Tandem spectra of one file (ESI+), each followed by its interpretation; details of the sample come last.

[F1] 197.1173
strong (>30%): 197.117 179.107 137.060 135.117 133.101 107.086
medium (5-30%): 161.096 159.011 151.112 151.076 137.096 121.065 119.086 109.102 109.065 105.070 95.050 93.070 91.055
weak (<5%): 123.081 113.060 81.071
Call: [M+H]+ of C11H16O3; best candidate, uncertain: Loliolide, CC1(C)CC(O)CC2(C)OC(=O)C=C12. Retention 4.8 min.
Assigned peaks: 81.071 C6H9+; 91.055 C7H7+; 93.070 C7H9+; 95.050 C6H7O+; 105.070 C8H9+ (C3H8O3 lost); 107.086 C8H11+ (C3H6O3 lost); 109.065 C7H9O+ (C4H8O2 lost); 109.102 C8H13+ (C3H4O3 lost); 113.060 C6H9O2+ (C5H8O lost); 119.086 C9H11+ (C2H6O3 lost); 121.065 C8H9O+ (C3H8O2 lost); 123.081 C8H11O+ (C3H6O2 lost); 133.101 C10H13+ (CH2O2 + H2O lost); 135.117 C10H15+ (CH2O3 lost); 137.060 C8H9O2+ (C3H8O lost); 137.096 C9H13O+ (C2H4O2 lost); 151.076 C9H11O2+ (C2H6O lost); 151.112 C10H15O+ (CH2O2 lost); 161.096 C11H13O+ (2 H2O lost); 179.107 C11H15O2+ (H2O lost); 197.117 precursor
Candidates for C11H16O3 [M+H]+, with the chance of each: Loliolide, CC1(C)CC(O)CC2(C)OC(=O)C=C12 62%; other 38%

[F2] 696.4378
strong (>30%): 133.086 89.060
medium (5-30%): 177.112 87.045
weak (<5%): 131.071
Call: Likely HO-PEG15-OH, OCCOCCOCCOCCOCCOCCOCCOCCOCCOCCOCCOCCOCCOCCOCCO (C30H62O16, [M+NH4]+). Retention 4.8 min.
Assigned peaks: 87.045 C4H7O2+; 89.060 C4H9O2+; 131.071 C6H11O3+; 133.086 C6H13O3+; 177.112 C8H17O4+
Candidates for C30H62O16 [M+NH4]+, with the chance of each: HO-PEG15-OH, OCCOCCOCCOCCOCCOCCOCCOCCOCCOCCOCCOCCOCCOCCOCCO 89%; other 11%

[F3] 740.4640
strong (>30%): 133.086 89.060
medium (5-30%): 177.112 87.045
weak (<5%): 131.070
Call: Likely HO-PEG16-OH, OCCOCCOCCOCCOCCOCCOCCOCCOCCOCCOCCOCCOCCOCCOCCOCCO (C32H66O17, [M+NH4]+). Retention 5.0 min.
Assigned peaks: 87.045 C4H7O2+; 89.060 C4H9O2+; 131.070 C6H11O3+; 133.086 C6H13O3+; 177.112 C8H17O4+
Candidates for C32H66O17 [M+NH4]+, with the chance of each: HO-PEG16-OH, OCCOCCOCCOCCOCCOCCOCCOCCOCCOCCOCCOCCOCCOCCOCCOCCO 84%; other 16%

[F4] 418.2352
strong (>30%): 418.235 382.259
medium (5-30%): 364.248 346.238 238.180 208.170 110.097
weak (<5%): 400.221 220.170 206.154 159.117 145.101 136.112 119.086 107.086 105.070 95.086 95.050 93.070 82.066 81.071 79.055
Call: Mass differences fit HCl to 382.259. By mass alone: 159.117 C12H15+, 145.101 C11H13+, 136.112 C9H14N+, 119.086 C9H11+, 110.097 C7H12N+, 107.086 C8H11+, 105.070 C8H9+, 95.086 C7H11+, 93.070 C7H9+, 81.071 C6H9+, 79.055 C6H7+. No confident formula. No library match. Retention 5.0 min.

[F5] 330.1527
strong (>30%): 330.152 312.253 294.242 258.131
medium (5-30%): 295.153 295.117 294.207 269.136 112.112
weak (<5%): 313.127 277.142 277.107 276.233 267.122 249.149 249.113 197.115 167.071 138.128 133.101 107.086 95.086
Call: Mass differences fit H2O + NH3 to 295.117. By mass alone: 138.128 C9H16N+, 133.101 C10H13+, 112.112 C7H14N+, 107.086 C8H11+, 95.086 C7H11+. No confident formula. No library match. Retention 5.0 min.

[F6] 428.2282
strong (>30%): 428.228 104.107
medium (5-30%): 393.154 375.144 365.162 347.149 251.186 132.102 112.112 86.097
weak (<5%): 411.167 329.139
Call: Ranked ion formulas (unconfirmed): C21H34NO8+, score 0.76. If C21H34NO8+: peaks explained: 347.149 C19H23O6+, 329.139 C19H21O5+, 251.186 C12H27O5+. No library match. Retention 5.0 min.

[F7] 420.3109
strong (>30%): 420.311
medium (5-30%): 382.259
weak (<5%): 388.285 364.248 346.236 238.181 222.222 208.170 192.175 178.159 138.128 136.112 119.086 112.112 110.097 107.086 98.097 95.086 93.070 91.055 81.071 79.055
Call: Best ion formula, uncertain: C25H42NO4+. Retention 5.0 min.
Assigned peaks: 79.055 C6H7+; 81.071 C6H9+; 91.055 C7H7+; 93.070 C7H9+; 95.086 C7H11+; 98.097 C6H12N+; 107.086 C8H11+; 110.097 C7H12N+; 112.112 C7H14N+; 119.086 C9H11+; 136.112 C9H14N+; 138.128 C9H16N+; 178.159 C12H20N+; 192.175 C13H22N+; 208.170 C13H22NO+; 222.222 C15H28N+; 238.181 C14H24NO2+; 388.285 C24H38NO3+ (CH4O lost); 420.311 precursor

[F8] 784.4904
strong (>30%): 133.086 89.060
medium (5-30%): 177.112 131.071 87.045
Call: Likely HO-PEG17-OH, OCCOCCOCCOCCOCCOCCOCCOCCOCCOCCOCCOCCOCCOCCOCCOCCOCCO (C34H70O18, [M+NH4]+). Retention 5.1 min.
Assigned peaks: 87.045 C4H7O2+; 89.060 C4H9O2+; 131.071 C6H11O3+; 133.086 C6H13O3+; 177.112 C8H17O4+
Candidates for C34H70O18 [M+NH4]+, with the chance of each: HO-PEG17-OH, OCCOCCOCCOCCOCCOCCOCCOCCOCCOCCOCCOCCOCCOCCOCCOCCOCCO 87%; other 13%

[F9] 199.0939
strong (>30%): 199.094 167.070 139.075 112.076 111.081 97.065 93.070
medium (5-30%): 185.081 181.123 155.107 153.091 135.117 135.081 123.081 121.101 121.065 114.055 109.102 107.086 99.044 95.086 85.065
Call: Best ion formula, uncertain: C8H16NaO4+. A better scan would help confirm this. Retention 5.1 min.
Assigned peaks: 85.065 C5H9O+; 93.070 C7H9+; 95.086 C7H11+; 97.065 C6H9O+; 99.044 C5H7O2+; 107.086 C8H11+ (H5NaO4 lost); 111.081 C7H11O+ (CH5NaO3 lost); 121.065 C8H9O+ (H7NaO3 lost); 123.081 C8H11O+ (H5NaO3 lost); 139.075 C8H11O2+ (H5NaO2 lost); 199.094 precursor

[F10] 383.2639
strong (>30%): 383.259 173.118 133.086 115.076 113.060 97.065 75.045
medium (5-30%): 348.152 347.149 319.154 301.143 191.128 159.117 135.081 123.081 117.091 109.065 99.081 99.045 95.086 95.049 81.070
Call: C18H39O8+; most likely C18H38O8 as [M+H]+. No structure assigned. Retention 5.1 min.
Assigned peaks: 75.045 C3H7O2+; 81.070 C6H9+; 95.049 C6H7O+; 95.086 C7H11+; 97.065 C6H9O+; 99.045 C5H7O2+; 99.081 C6H11O+; 109.065 C7H9O+; 113.060 C6H9O2+; 115.076 C6H11O2+; 117.091 C6H13O2+; 123.081 C8H11O+; 133.086 C6H13O3+; 135.081 C9H11O+; 159.117 C12H15+; 173.118 C9H17O3+; 191.128 C9H19O4+

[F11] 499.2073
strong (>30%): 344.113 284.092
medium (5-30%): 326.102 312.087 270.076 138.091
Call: Best ion formula, uncertain: C26H31N2O8+. Retention 5.2 min.
Assigned peaks: 138.091 C8H12NO+; 270.076 C15H12NO4+; 284.092 C16H14NO4+; 312.087 C17H14NO5+; 326.102 C18H16NO5+; 344.113 C18H18NO6+

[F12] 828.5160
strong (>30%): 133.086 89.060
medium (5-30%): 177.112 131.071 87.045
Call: Likely OCCOCCOCCOCCOCCOCCOCCOCCOCCOCCOCCOCCOCCOCCOCCOCCOCCOCCO (C36H74O19, [M+NH4]+). Retention 5.2 min.
Assigned peaks: 87.045 C4H7O2+; 89.060 C4H9O2+; 131.071 C6H11O3+; 133.086 C6H13O3+; 177.112 C8H17O4+
Candidates for C36H74O19 [M+NH4]+, with the chance of each: OCCOCCOCCOCCOCCOCCOCCOCCOCCOCCOCCOCCOCCOCCOCCOCCOCCOCCO 70%; other 30%

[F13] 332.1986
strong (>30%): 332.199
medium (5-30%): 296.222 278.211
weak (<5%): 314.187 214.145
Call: Mass differences fit HCl to 296.222. Ranked ion formulas (unconfirmed): C17H31ClNO3+, score 0.19. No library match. Retention 5.2 min.

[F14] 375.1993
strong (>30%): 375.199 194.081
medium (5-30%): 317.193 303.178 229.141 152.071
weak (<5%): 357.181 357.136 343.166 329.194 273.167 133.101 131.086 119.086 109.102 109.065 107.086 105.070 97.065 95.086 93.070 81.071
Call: Best ion formula, uncertain: C16H32NaO8+. A better scan would help confirm this. Retention 5.2 min.

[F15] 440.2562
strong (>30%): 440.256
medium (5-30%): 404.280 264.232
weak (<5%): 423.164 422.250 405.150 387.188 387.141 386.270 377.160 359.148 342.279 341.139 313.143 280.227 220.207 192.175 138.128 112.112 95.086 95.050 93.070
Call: Mass differences fit HCl to 404.280. By mass alone: 138.128 C9H16N+, 112.112 C7H14N+, 95.086 C7H11+, 95.050 C6H7O+. No confident formula. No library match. Retention 5.3 min.

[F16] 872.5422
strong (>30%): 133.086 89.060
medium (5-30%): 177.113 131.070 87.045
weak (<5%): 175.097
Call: Likely OCCOCCOCCOCCOCCOCCOCCOCCOCCOCCOCCOCCOCCOCCOCCOCCOCCOCCOCCO (C38H78O20, [M+NH4]+). Class: Organooxygen compounds. Retention 5.3 min.
Assigned peaks: 87.045 C4H7O2+; 89.060 C4H9O2+; 131.070 C6H11O3+; 133.086 C6H13O3+; 175.097 C8H15O4+; 177.113 C8H17O4+
Candidates for C38H78O20 [M+NH4]+, with the chance of each: OCCOCCOCCOCCOCCOCCOCCOCCOCCOCCOCCOCCOCCOCCOCCOCCOCCOCCOCCO 73%; other 27%

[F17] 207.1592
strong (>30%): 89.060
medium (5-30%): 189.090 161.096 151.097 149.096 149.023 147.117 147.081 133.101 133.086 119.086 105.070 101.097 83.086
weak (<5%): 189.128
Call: [M+H]+ of C10H22O4; a weak lead is Triethylene glycol monobutyl ether, CCCCOCCOCCOCCO or something close to it. Retention 5.3 min.
Assigned peaks: 83.086 C6H11+; 89.060 C4H9O2+; 101.097 C6H13O+; 105.070 C8H9+; 119.086 C9H11+ (CH12O4 lost); 133.086 C6H13O3+ (C4H10O lost); 151.097 C6H15O4+ (C4H8 lost)

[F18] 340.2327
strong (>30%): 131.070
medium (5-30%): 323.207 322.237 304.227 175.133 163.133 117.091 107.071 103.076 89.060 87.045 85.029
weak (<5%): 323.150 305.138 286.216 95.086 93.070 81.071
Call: Best ion formula, uncertain: C15H34NO7+. Retention 5.4 min.
Assigned peaks: 81.071 C6H9+; 85.029 C4H5O2+; 87.045 C4H7O2+; 89.060 C4H9O2+; 93.070 C7H9+; 95.086 C7H11+; 103.076 C5H11O2+; 107.071 C4H11O3+; 117.091 C6H13O2+; 131.070 C6H11O3+; 163.133 C8H19O3+; 175.133 C9H19O3+; 323.207 C15H31O7+ (NH3 lost)

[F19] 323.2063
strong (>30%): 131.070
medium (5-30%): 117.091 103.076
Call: C15H31O7+; most likely C15H30O7 as [M+H]+. No structure assigned. Retention 5.4 min.
Assigned peaks: 103.076 C5H11O2+; 117.091 C6H13O2+; 131.070 C6H11O3+

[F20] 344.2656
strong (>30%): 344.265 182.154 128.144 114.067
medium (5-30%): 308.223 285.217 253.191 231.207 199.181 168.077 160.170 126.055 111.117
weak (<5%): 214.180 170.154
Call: Ranked ion formulas (unconfirmed): C16H34N5O3+, score 0.88. If right, neutral C16H33N5O3, [M+H]+. If C16H34N5O3+: peaks explained: 285.217 C15H29N2O3+, 253.191 C14H25N2O2+, 231.207 C12H27N2O2+, 214.180 C12H24NO2+, 199.181 C11H23N2O+, 182.154 C11H20NO+, 170.154 C10H20NO+, 168.077 C7H10N3O2+, 160.170 C9H22NO+, 128.144 C8H18N+, 126.055 C6H8NO2+, 114.067 C4H8N3O+, 111.117 C8H15+. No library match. Retention 5.5 min.

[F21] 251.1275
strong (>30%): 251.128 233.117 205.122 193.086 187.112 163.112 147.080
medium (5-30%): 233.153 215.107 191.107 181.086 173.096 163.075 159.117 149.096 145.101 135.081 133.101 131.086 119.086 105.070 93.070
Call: Ion formula C14H19O4+; adduct and structure open. A better scan would help confirm this. Retention 5.5 min.
Assigned peaks: 93.070 C7H9+; 105.070 C8H9+; 119.086 C9H11+; 131.086 C10H11+; 133.101 C10H13+; 135.081 C9H11O+; 145.101 C11H13+; 147.080 C10H11O+; 149.096 C10H13O+; 159.117 C12H15+ (C2H4O4 lost); 163.075 C10H11O2+ (C4H8O2 lost); 163.112 C11H15O+ (C3H4O3 lost); 173.096 C12H13O+ (C2H6O3 lost); 181.086 C10H13O3+ (C4H6O lost); 187.112 C13H15O+ (CH2O2 + H2O lost); 191.107 C12H15O2+ (C2H4O2 lost); 193.086 C11H13O3+ (C3H6O lost); 205.122 C13H17O2+ (CH2O2 lost); 215.107 C14H15O2+ (2 H2O lost); 233.117 C14H17O3+ (H2O lost); 251.128 precursor

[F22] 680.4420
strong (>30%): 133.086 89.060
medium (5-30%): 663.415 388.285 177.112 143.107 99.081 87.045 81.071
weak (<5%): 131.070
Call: [M+NH4]+ of C30H62O15; a weak lead is OCCOCCOCCOCCOCCOCCOCCCCOCCOCCOCCOCCOCCOCCOCCO or something close to it. Retention 5.6 min.
Assigned peaks: 81.071 C6H9+; 87.045 C4H7O2+; 89.060 C4H9O2+; 99.081 C6H11O+; 131.070 C6H11O3+; 133.086 C6H13O3+; 143.107 C8H15O2+; 177.112 C8H17O4+
Candidates for C30H62O15 [M+NH4]+, with the chance of each: CCOCCOCCOCCOCCOCCOCCOCCOCCOCCOCCOCCOCCOCCOCCO 30%; OCCOCCOCCOCCOCCOCCOCCCCOCCOCCOCCOCCOCCOCCOCCO 17%; other 53%

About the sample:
Source given for the study: environmental samples
Instrument: Q Exactive
Preparation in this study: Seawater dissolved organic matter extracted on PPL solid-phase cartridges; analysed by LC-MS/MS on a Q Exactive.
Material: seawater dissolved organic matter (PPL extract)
Extract: PPL solid phase extraction
Setting: coastal survey (SMART)
Data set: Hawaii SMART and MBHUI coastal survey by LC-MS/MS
